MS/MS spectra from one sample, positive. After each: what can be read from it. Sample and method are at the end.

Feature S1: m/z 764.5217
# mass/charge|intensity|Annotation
119.083|9|
129.101|9|
184.074|34|C5H15NO4P+
185.077|9|
334.661|8|
354.289|7|
623.505|100|C41H67O4+
624.509|39|
626.520|9|
764.525|76|C43H75NO8P+ precursor
-> Tentative composition C43H75NO8P+. Likely class: Glycerophospholipids. (p = 0.88). RT 8.0 min.

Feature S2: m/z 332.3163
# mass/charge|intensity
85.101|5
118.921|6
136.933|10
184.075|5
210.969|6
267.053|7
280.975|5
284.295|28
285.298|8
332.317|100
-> Tentative composition C19H42NO3+. RT 8.1 min.

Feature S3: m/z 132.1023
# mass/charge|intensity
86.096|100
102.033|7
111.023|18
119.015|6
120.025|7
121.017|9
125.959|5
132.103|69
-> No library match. Candidate ion formulas, none certain: C6H14NO2+ (score 0.34, explains 37%). Mass differences fit CH2O2 to 86.096. Fragments with one fitting formula: 86.096 C5H12N+. Commonly read as 86.096 (leucine or isoleucine immonium), though other structures fit. RT 8.0 min.

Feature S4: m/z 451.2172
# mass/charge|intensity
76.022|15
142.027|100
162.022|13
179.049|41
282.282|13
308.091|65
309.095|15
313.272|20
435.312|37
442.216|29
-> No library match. No confident formula. RT 7.7 min.

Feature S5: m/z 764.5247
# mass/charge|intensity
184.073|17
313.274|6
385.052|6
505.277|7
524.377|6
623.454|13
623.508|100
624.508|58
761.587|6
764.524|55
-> Composition C43H75NO8P+; not identified further. RT 8.0 min.

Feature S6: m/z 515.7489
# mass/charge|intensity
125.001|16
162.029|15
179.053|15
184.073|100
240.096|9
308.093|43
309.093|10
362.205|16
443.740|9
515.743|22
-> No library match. No confident formula. RT 7.7 min.

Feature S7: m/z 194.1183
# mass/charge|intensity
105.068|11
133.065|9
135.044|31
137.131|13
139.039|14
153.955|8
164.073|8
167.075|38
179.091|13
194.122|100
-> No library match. No confident formula. Mass differences fit C3H9N to 135.044. RT 7.5 min.

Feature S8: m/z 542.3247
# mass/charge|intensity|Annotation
104.107|34|C5H14NO+
184.073|94|C5H15NO4P+
185.077|14|
308.095|12|
377.184|9|
481.238|15|
498.496|10|
524.311|10|
540.306|37|
542.323|100|C28H49NO7P+ precursor
-> A weak lead: LPC 20:5, C28H48NO7P, [M+H]+. (p = 0.64). RT 7.9 min.

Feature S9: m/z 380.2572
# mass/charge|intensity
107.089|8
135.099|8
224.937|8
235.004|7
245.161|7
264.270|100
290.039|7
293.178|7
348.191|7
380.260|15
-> Composition C18H39NO5P+; not identified further. Some main peaks are unassigned, so the spectrum may be mixed. RT 7.7 min.

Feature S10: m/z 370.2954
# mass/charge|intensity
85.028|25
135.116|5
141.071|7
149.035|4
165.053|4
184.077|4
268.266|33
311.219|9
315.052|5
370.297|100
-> Tentative composition C21H40NO4+. RT 7.6 min.

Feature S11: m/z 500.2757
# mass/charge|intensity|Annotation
179.048|22|C13H7O+
184.073|100|C5H15NO4P+
308.089|22|C11H19NO7P+
359.260|63|
360.257|32|
489.214|19|
491.250|56|
491.751|29|
498.219|37|
500.271|28|
-> Tentative composition C25H43NO7P+. This scan alone may not settle the call. (p = 0.90). RT 7.7 min.

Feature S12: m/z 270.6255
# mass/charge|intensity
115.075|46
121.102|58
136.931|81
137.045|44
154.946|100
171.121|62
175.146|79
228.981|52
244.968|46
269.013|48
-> Likely inorganic or metal-containing ion. This scan alone may not settle the call. (p = 0.73). RT 8.1 min.

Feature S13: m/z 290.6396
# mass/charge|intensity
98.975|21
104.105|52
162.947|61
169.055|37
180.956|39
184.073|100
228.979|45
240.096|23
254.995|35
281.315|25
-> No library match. No confident formula. RT 7.9 min.

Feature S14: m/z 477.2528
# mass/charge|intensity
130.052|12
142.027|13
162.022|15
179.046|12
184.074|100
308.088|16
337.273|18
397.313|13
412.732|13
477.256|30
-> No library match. No confident formula. RT 8.0 min.

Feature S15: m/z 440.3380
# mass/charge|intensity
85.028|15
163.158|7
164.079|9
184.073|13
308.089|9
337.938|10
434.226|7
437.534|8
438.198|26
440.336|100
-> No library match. No confident formula. RT 7.8 min.

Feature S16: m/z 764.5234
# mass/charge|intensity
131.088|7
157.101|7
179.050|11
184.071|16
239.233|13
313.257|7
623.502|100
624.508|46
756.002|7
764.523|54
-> Composition C43H75NO8P+; not identified further. RT 8.0 min.

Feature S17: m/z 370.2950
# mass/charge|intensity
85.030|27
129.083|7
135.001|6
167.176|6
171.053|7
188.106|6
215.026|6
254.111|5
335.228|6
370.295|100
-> Tentative composition C21H40NO4+. RT 7.4 min.

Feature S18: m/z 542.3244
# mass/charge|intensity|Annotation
86.098|3|
125.000|5|C2H6O4P+
184.074|100|C5H15NO4P+
185.077|8|
308.094|6|
309.099|2|
542.325|62|
-> Likely the lipid LPC 20:5 (C28H48NO7P, [M+H]+). This scan alone may not settle the call. (p = 0.77). RT 7.8 min.

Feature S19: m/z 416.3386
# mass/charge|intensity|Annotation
84.047|2|
85.029|19|C4H5O2+
119.086|16|C9H11+
135.080|4|C9H11O+
145.048|5|
339.255|8|
389.193|3|
397.302|2|
405.725|2|
416.338|100|C23H46NO5+ precursor
-> Composition C23H46NO5+; not identified further. This scan alone may not settle the call. (p = 0.92). RT 7.9 min.

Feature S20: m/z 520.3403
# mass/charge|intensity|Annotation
125.001|4|
184.074|100|C5H15NO4P+
185.078|5|
520.340|72|C26H51NO7P+ precursor
-> Likely the lipid LPC 18:2 (C26H50NO7P, [M+H]+). (p = 0.84). RT 8.1 min.

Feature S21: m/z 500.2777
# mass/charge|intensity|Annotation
142.026|4|C2H9NO4P+
179.048|6|C6H12O4P+
184.073|9|C5H15NO4P+
216.061|5|
328.266|4|
359.260|40|C23H35O3+
360.265|5|
482.266|16|C25H41NO6P+ loss of H2O
483.267|6|
500.279|100|C25H43NO7P+ precursor
-> Tentative composition C25H43NO7P+. (p = 0.87). RT 7.8 min.

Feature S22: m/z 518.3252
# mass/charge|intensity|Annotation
86.098|5|
104.108|18|C5H14NO+
125.001|8|C2H6O4P+
184.073|83|C5H15NO4P+
457.235|5|
501.317|8|
511.262|7|
516.236|5|
516.311|8|
518.323|100|C26H49NO7P+ precursor
-> A weak lead: LPC 18:3, C26H48NO7P, [M+H]+. This scan alone may not settle the call. (p = 0.54). RT 7.9 min.

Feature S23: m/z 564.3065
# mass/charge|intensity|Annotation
104.107|18|C5H14NO+
136.063|14|
184.070|15|
308.097|14|
351.027|8|
505.230|55|C25H39NaO7P+ loss of C3H9N
506.230|18|C24H38NNaO7P+ loss of C4H10
556.256|10|
561.302|10|
564.305|100|C28H48NNaO7P+ precursor
-> Likely the lipid LPC 20:5 (C28H48NO7P, [M+Na]+). (p = 0.82). RT 7.9 min.

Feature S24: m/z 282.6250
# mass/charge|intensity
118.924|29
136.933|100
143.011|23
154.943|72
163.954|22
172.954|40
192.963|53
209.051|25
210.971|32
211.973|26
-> Likely inorganic or metal-containing ion. (p = 0.65). RT 8.1 min.

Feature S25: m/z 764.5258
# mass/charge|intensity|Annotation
129.103|14|
145.106|9|
184.073|32|C5H15NO4P+
185.075|10|
311.241|9|
565.143|10|
623.506|100|C41H67O4+
624.505|54|
625.506|12|
764.526|80|C43H75NO8P+ precursor
-> Composition C43H75NO8P+; not identified further. This scan alone may not settle the call. (p = 0.96). RT 7.8 min.

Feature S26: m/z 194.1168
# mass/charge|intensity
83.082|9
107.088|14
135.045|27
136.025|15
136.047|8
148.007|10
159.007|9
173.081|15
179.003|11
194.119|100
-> Tentative composition C11H16NO2+. This scan alone may not settle the call. RT 7.4 min.

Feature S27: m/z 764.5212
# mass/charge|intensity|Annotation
81.071|12|C6H9+
117.070|6|C9H9+
129.103|7|
145.102|8|C11H13+
184.075|25|C12H10NO+
313.271|13|
623.504|100|C41H67O4+
624.511|54|C37H71NO4P+
625.512|9|
764.523|60|C43H75NO8P+ precursor
-> Tentative composition C43H75NO8P+. Likely class: Glycerophospholipids. (p = 0.87). RT 8.0 min.

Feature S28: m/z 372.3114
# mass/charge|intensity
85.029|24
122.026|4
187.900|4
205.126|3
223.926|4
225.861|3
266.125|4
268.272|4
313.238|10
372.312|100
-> Composition C21H42NO4+; not identified further. RT 8.1 min.

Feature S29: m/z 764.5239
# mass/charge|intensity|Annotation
93.071|7|C7H9+
95.086|10|C7H11+
179.048|8|C13H7O+
184.074|21|
308.094|9|
623.506|100|C41H67O4+
624.505|36|
625.502|9|
761.575|8|
764.523|48|C43H75NO8P+ precursor
-> Tentative composition C43H75NO8P+. (p = 0.86). RT 7.9 min.

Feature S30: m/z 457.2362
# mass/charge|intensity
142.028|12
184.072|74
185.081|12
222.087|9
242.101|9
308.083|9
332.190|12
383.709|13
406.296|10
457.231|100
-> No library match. No confident formula. RT 7.9 min.

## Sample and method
Source: Mus musculus
Mass spectrometer: Bruker impact HD (Q-TOF)
Study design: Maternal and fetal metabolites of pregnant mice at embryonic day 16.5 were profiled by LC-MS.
Time: embryonic day 16.5
Study: Maternal and fetal metabolites GF/SPF E16.5 (mouse)
Accession: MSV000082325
